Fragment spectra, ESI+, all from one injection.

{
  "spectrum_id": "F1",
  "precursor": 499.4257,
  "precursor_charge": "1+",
  "msms": [[60.0449,6.1,"C2H6NO+"],[81.0699,4.9,"C6H9+"],[87.0441,15.0,"C4H7O2+"],[95.0855,5.1,"C7H11+"],[159.0918,9.4,"C10H11N2+"],[160.0758,20.3,"C10H10NO+"],[177.1021,6.6,"C10H13N2O+"],[228.2322,6.4,"C14H30NO+"],[242.2482,4.9,"C15H32NO+"],[270.2790,6.2,"C17H36NO+"],[480.4775,17.0],[481.4144,9.9,"C32H53N2O+ (loss of H2O)"],[481.4814,11.4],[499.4257,100.0,"precursor"]]
}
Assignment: Likely formula C32H54N2O2 ([M+H]+, ion C32H55N2O2+). This scan alone may not settle the call. RT = 404 s.
Possible structures for C32H54N2O2 [M+H]+ (probability): N-behenoyl-5-hydroxytryptamide, CCCCCCCCCCCCCCCCCCCCCC(=O)NCCc1c[nH]c2ccc(O)cc12 (31%); other (69%)

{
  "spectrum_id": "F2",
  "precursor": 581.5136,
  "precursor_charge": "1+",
  "msms": [[57.0703,39.8,"C4H9+"],[69.0702,95.2,"C5H9+"],[81.0700,62.5,"C6H9+"],[83.0856,93.0,"C6H11+"],[95.0855,63.1,"C7H11+"],[97.1012,100.0,"C7H13+"],[109.1012,46.9,"C8H13+"],[111.1168,54.4,"C8H15+"],[121.1011,34.6],[133.1011,33.6],[135.1167,36.9],[149.1324,33.2,"C11H17+"],[245.2262,62.7,"C18H29+"],[263.2365,63.7,"C18H31O+"]]
}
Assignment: Tentative composition C36H69O5+. RT = 404 s

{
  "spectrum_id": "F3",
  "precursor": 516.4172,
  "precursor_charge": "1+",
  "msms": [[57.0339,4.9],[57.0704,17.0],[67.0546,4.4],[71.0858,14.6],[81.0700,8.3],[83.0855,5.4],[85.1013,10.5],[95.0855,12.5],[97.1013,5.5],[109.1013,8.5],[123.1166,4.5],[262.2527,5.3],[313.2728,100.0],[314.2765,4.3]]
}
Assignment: By mass alone: 109.1013 C8H13+, 97.1013 C7H13+, 95.0855 C7H11+, 85.1013 C6H13+, 83.0855 C6H11+, 81.0700 C6H9+, 71.0858 C5H11+, 57.0704 C4H9+. Ranked ion formulas (unconfirmed): C29H59NO4P+ (93% of fragment height). RT = 408 s

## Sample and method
Organism or sample type: Homo sapiens
Acquired on: Q Exactive
This injection: material: feces; method: C18 positive ESI, Q Exactive; extract: ethanol-water (9:1); clinical group: healthy
Title: Amerindians UrbanizationGradient
Accession: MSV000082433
